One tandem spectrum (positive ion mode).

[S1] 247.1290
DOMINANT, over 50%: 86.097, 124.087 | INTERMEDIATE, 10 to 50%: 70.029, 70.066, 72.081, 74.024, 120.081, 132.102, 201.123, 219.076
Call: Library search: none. No formula scored well. By mass alone: 124.087 C6H10N3+, 86.097 C5H12N+, 74.024 C2H4NO2+, 72.081 C4H10N+, 70.066 C4H8N+, 70.029 C3H4NO+. Eluted at 504 s.

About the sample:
Organism: Nostoc punctiforme
Mass spectrometer: Q Exactive
Preparation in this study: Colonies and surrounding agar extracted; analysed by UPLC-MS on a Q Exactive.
Medium: BG110 agar (no nitrogen)
Extract: colony and surrounding agar
Genotype: wild type
Strain: ATCC 29133 (PCC 73102)
Dataset: Nostoc punctiforme ATCC 29133
